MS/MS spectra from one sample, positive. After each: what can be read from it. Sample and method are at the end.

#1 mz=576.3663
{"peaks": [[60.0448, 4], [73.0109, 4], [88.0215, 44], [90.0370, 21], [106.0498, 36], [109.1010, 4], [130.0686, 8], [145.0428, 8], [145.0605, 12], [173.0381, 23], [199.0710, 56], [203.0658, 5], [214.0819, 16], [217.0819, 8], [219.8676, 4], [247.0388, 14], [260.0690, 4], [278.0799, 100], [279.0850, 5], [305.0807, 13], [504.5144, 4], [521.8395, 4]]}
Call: By mass alone: 145.0605 C5H9N2O3+, 106.0498 C3H8NO3+. No confident formula. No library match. Retention time: 6.5 min.

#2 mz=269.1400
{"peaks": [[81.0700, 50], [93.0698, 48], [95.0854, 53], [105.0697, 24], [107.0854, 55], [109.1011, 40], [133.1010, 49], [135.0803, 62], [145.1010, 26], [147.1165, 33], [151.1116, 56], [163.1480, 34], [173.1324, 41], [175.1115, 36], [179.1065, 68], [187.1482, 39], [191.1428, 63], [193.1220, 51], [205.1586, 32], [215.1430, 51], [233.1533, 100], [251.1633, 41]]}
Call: By mass alone: 173.1324 C13H17+, 163.1480 C12H19+, 151.1116 C10H15O+, 147.1165 C11H15+, 145.1010 C11H13+, 135.0803 C9H11O+, 133.1010 C10H13+, 109.1011 C8H13+, 107.0854 C8H11+, 105.0697 C8H9+, 95.0854 C7H11+, 93.0698 C7H9+, 81.0700 C6H9+. No confident formula. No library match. Retention time: 2.3 min.

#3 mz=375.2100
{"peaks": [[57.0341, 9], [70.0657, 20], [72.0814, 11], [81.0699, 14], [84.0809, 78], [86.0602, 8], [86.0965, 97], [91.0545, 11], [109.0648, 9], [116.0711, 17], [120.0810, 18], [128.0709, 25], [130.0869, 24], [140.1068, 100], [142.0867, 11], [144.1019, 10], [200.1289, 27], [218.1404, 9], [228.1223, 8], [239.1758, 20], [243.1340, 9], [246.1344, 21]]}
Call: By mass alone: 144.1019 C7H14NO2+, 142.0867 C7H12NO2+, 140.1068 C8H14NO+, 128.0709 C6H10NO2+, 120.0810 C8H10N+, 116.0711 C5H10NO2+, 109.0648 C7H9O+, 91.0545 C7H7+, 86.0965 C5H12N+, 86.0602 C4H8NO+, 84.0809 C5H10N+, 81.0699 C6H9+, 72.0814 C4H10N+, 70.0657 C4H8N+, 57.0341 C3H5O+. Tentative formulas, best first: C21H31N2O2S+ 0.09. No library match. Retention time: 2.8 min.

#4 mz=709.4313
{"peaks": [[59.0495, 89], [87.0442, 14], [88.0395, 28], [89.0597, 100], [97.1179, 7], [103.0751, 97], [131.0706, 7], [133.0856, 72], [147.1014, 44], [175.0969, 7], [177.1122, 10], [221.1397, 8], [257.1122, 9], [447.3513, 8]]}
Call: By mass alone: 147.1014 C7H15O3+, 133.0856 C6H13O3+, 131.0706 C6H11O3+, 103.0751 C5H11O2+, 89.0597 C4H9O2+, 88.0395 C3H6NO2+, 87.0442 C4H7O2+, 59.0495 C3H7O+. No confident formula. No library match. Retention time: 4.9 min.

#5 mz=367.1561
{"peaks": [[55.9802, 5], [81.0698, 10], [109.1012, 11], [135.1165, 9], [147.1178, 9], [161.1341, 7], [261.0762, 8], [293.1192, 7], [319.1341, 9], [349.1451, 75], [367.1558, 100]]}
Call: Losses from the precursor: H2O to 349.1451. Tentative formulas, best first: C20H20FN4O2+ 0.66. If right, neutral C20H19FN4O2, [M+H]+. If C20H20FN4O2+: fragment formulas: 349.1451 C20H18FN4O+, 319.1341 C19H16FN4+, 293.1192 C17H14FN4+, 261.0762 C15H9N4O+, 135.1165 C10H15+, 109.1012 C8H13+, 81.0698 C6H9+. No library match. Retention time: 6.2 min.

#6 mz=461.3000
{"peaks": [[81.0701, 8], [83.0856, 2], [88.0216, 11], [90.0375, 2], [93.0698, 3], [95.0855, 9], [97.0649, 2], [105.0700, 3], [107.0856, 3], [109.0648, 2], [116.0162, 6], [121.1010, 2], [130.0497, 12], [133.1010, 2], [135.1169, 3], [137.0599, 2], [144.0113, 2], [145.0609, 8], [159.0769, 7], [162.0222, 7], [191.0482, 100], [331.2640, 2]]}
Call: By mass alone: 145.0609 C5H9N2O3+, 130.0497 C5H8NO3+, 95.0855 C7H11+, 81.0701 C6H9+. Tentative formulas, best first: C26H41N2O5+ 0.40. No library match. Retention time: 6.2 min.

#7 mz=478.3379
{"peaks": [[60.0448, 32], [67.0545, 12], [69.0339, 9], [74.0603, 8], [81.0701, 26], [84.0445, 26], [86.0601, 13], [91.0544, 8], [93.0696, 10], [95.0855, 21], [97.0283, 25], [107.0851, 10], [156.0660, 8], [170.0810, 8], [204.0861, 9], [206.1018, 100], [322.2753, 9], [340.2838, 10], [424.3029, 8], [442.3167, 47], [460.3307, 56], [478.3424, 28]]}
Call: Losses from the precursor: 2 H2O to 442.3167. By mass alone: 170.0810 C8H12NO3+, 156.0660 C7H10NO3+, 107.0851 C8H11+, 97.0283 C5H5O2+, 95.0855 C7H11+, 93.0696 C7H9+, 91.0544 C7H7+, 86.0601 C4H8NO+, 84.0445 C4H6NO+, 81.0701 C6H9+, 74.0603 C3H8NO+, 69.0339 C4H5O+, 67.0545 C5H7+, 60.0448 C2H6NO+. No confident formula. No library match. Retention time: 5.3 min.

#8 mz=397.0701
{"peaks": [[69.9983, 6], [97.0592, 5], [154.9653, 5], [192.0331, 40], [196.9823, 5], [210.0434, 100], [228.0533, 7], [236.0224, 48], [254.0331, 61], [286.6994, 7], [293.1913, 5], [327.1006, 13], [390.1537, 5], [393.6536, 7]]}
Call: Tentative formulas, best first: C16H17N2O8S+ 0.12. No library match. Retention time: 1.5 min.

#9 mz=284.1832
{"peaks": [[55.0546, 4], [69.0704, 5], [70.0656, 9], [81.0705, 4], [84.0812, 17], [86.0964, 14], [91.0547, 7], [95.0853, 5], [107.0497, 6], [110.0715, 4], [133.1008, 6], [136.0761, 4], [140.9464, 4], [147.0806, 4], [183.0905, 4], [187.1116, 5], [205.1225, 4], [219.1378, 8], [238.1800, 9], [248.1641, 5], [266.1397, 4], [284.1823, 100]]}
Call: By mass alone: 86.0964 C5H12N+, 84.0812 C5H10N+, 81.0705 C6H9+, 70.0656 C4H8N+, 69.0704 C5H9+, 55.0546 C4H7+. No confident formula. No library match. Retention time: 2.8 min.

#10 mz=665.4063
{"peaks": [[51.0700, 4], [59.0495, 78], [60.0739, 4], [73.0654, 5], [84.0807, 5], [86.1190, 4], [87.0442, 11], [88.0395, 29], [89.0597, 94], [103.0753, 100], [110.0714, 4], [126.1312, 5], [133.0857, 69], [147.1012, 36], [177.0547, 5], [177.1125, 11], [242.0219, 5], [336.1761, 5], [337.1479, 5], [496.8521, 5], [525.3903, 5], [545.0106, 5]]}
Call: By mass alone: 133.0857 C6H13O3+, 103.0753 C5H11O2+, 89.0597 C4H9O2+, 88.0395 C3H6NO2+, 87.0442 C4H7O2+, 59.0495 C3H7O+. No confident formula. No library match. Retention time: 4.9 min.

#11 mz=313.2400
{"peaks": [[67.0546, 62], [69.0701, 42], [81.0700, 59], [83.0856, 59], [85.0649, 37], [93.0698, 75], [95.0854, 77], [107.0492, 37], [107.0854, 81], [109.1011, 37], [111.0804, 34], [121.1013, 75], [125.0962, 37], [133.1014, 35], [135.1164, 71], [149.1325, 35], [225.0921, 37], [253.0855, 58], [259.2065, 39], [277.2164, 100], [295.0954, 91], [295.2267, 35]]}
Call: By mass alone: 149.1325 C11H17+, 135.1164 C10H15+, 121.1013 C9H13+, 111.0804 C7H11O+, 109.1011 C8H13+, 107.0854 C8H11+, 107.0492 C7H7O+, 95.0854 C7H11+, 93.0698 C7H9+, 85.0649 C5H9O+, 83.0856 C6H11+, 81.0700 C6H9+, 69.0701 C5H9+, 67.0546 C5H7+. No confident formula. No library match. Retention time: 3.5 min.

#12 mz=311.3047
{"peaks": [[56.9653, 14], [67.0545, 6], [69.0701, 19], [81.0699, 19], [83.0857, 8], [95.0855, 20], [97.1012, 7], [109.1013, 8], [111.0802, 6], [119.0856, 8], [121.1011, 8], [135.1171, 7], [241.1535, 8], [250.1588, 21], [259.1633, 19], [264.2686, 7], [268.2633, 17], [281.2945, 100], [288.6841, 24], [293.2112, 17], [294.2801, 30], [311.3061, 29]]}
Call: Best ion formula, uncertain: C19H39N2O+. Retention time: 6.1 min.
Assigned peaks: 311.3061: precursor; 294.2801: C19H36NO+ loss of NH3; 281.2945: C18H37N2+ loss of CH2O; 268.2633: C17H34NO+ loss of C2H5N; 264.2686: C18H34N+ loss of CH5NO; 135.1171: C10H15+; 121.1011: C9H13+; 119.0856: C9H11+; 111.0802: C7H11O+; 109.1013: C8H13+; 97.1012: C7H13+; 95.0855: C7H11+; 83.0857: C6H11+; 81.0699: C6H9+; 69.0701: C5H9+; 67.0545: C5H7+

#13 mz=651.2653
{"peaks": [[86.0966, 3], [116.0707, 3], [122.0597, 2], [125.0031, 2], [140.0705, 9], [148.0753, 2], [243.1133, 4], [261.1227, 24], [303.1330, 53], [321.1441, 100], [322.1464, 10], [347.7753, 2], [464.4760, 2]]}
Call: Best ion formula, uncertain: C33H39N4O10+. Retention time: 3.1 min.
Assigned peaks: 321.1441: C16H21N2O5+; 303.1330: C16H19N2O4+; 261.1227: C14H17N2O3+; 140.0705: C7H10NO2+

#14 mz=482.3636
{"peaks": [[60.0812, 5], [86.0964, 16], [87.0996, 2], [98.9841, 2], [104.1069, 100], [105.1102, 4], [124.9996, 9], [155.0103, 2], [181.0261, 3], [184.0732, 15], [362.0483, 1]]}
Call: By mass alone: 104.1069 C5H14NO+, 86.0964 C5H12N+. No confident formula. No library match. Retention time: 6.4 min.

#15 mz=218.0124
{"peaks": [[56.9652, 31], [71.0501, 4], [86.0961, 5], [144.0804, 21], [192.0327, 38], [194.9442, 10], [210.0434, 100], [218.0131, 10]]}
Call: No confident formula. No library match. Retention time: 1.5 min.

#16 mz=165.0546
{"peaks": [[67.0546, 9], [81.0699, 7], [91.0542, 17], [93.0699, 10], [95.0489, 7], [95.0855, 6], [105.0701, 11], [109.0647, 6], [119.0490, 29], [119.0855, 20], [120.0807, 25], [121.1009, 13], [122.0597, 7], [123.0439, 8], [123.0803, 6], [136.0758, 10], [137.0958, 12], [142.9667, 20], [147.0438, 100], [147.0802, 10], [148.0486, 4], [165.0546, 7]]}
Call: Losses from the precursor: H2O to 147.0438, CH2O2 to 119.0490, C2H2O3 to 91.0542. Tentative formulas, best first: C9H9O3+ 0.93. If right, neutral C9H8O3, [M+H]+. If C9H9O3+: assigned ions: 147.0438 C9H7O2+, 123.0439 C7H7O2+, 119.0490 C8H7O+, 109.0647 C7H9O+, 95.0489 C6H7O+, 93.0699 C7H9+, 91.0542 C7H7+, 81.0699 C6H9+, 67.0546 C5H7+. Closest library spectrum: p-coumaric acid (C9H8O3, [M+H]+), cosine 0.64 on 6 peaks; too weak to name it. Retention time: 2.6 min.

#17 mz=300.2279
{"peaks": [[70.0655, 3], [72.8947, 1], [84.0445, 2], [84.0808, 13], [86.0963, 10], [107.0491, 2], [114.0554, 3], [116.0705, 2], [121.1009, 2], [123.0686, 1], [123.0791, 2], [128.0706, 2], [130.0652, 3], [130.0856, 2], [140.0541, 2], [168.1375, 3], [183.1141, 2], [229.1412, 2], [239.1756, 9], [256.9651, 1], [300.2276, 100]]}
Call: Best ion formula, uncertain: C15H30N3O3+. Another ion of the same compound would help confirm this. Retention time: 2.8 min.
Assigned peaks: 300.2276: precursor; 239.1756: C13H23N2O2+ loss of C2H7NO; 168.1375: C10H18NO+; 130.0856: C6H12NO2+; 130.0652: C9H8N+; 128.0706: C6H10NO2+; 123.0791: C6H9N3+•; 123.0686: C7H9NO+•; 121.1009: C9H13+; 116.0705: C5H10NO2+; 114.0554: C5H8NO2+; 107.0491: C7H7O+; 86.0963: C5H12N+; 84.0808: C5H10N+; 84.0445: C4H6NO+; 70.0655: C4H8N+

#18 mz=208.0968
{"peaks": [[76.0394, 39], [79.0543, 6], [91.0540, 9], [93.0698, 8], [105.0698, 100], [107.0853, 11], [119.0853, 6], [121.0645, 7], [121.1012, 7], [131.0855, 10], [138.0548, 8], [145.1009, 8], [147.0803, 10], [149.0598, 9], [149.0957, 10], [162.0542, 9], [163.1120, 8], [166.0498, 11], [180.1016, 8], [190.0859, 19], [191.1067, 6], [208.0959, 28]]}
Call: [M+H]+ of C11H13NO3, probably Phenylpropionylglycine, O=C(O)CNC(=O)CCc1ccccc1. Likely class: Carboxylic acids and derivatives. Retention time: 2.8 min.
Assigned peaks: 208.0959: precursor; 190.0859: C11H12NO2+ loss of H2O; 180.1016: C10H14NO2+ loss of CO; 166.0498: C8H8NO3+ loss of C3H6; 162.0542: C9H8NO2+ loss of C2H6O; 149.0957: C10H13O+ loss of CHNO2; 149.0598: C9H9O2+ loss of C2H5NO; 147.0803: C10H11O+ loss of CH3NO2; 138.0548: C7H8NO2+ loss of C4H6O; 131.0855: C10H11+ loss of CH3NO3; 121.1012: C9H13+ loss of C2HNO3; 121.0645: C8H9O+ loss of C3H5NO2; 119.0853: C9H11+ loss of C2H3NO3; 107.0853: C8H11+; 105.0698: C8H9+; 93.0698: C7H9+; 91.0540: C7H7+ benzyl/tropylium; 79.0543: C6H7+; 76.0394: C2H6NO2+
Ranked candidates for C11H13NO3 [M+H]+: Phenylpropionylglycine, O=C(O)CNC(=O)CCc1ccccc1, p=0.70; other, p=0.30

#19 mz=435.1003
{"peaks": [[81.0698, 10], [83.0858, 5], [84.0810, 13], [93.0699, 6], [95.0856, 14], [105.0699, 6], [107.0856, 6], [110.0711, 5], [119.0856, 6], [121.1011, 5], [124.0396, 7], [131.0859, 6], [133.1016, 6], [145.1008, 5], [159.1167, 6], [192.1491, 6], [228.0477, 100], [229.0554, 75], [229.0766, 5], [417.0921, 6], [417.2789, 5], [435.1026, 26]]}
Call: Tentative formulas, best first: C23H19N2O5S+ 0.53. If right, neutral C23H18N2O5S, [M+H]+. If C23H19N2O5S+: assigned ions: 228.0477 C13H10NOS+, 145.1008 C11H13+, 131.0859 C10H11+, 124.0396 C6H6NO2+, 119.0856 C9H11+, 107.0856 C8H11+, 105.0699 C8H9+, 95.0856 C7H11+, 93.0699 C7H9+, 84.0810 C5H10N+, 81.0698 C6H9+. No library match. Retention time: 4.2 min.

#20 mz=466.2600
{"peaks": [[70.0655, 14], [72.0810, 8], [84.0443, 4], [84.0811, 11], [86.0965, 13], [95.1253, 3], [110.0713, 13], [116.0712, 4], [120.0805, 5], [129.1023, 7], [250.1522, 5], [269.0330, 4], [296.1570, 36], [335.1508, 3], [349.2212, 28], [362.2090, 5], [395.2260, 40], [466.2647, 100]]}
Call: By mass alone: 129.1023 C6H13N2O+, 120.0805 C8H10N+, 116.0712 C5H10NO2+, 110.0713 C5H8N3+, 86.0965 C5H12N+, 84.0811 C5H10N+, 84.0443 C4H6NO+, 72.0810 C4H10N+, 70.0655 C4H8N+. No confident formula. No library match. Retention time: 2.2 min.

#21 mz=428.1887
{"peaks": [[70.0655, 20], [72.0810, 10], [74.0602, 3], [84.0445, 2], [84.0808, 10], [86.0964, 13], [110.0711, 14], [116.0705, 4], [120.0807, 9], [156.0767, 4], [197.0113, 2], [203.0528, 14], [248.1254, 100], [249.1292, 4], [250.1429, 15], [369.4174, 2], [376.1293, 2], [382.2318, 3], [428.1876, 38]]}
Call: C18H31NNaO9+; most likely C18H31NO9 as [M+Na]+. No structure assigned. Retention time: 2.7 min.
Assigned peaks: 428.1876: precursor; 250.1429: C14H20NO3+; 248.1254: C12H19NNaO3+; 203.0528: C6H12NaO6+; 120.0807: C8H10N+; 86.0964: C5H12N+; 84.0808: C5H10N+; 72.0810: C4H10N+; 70.0655: C4H8N+

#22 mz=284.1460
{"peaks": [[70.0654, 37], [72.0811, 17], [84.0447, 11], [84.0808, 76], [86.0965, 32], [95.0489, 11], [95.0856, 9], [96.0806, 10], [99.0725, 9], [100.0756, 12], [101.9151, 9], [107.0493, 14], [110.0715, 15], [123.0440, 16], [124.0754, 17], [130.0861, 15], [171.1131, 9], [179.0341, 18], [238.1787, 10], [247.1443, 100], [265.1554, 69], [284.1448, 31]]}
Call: Best ion formula, uncertain: C12H23NNaO5+. Another ion of the same compound would help confirm this. Retention time: 2.7 min.
Assigned peaks: 284.1448: precursor; 130.0861: C6H12NO2+; 124.0754: C7H10NO+; 123.0440: C7H7O2+; 107.0493: C7H7O+; 100.0756: C5H10NO+; 96.0806: C6H10N+; 95.0856: C7H11+; 95.0489: C6H7O+; 86.0965: C5H12N+; 84.0808: C5H10N+; 84.0447: C4H6NO+; 72.0811: C4H10N+; 70.0654: C4H8N+

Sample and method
Source: Mus musculus
Acquired on: Q Exactive
Preparation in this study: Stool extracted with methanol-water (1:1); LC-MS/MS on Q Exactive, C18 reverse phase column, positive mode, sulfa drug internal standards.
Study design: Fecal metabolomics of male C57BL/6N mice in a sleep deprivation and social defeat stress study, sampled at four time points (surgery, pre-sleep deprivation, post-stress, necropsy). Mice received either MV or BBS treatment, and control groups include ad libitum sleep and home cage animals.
Time: necropsy
Latitude and longitude as deposited: 42.06 N, 87.67 W
Extract: methanol-water (1:1)
Sleep: sleep deprivation
Treatment: BBS (control)
Strain: C57BL/6N
Material: stool
Method: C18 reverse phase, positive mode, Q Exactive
Title: ONR Primary - Stool
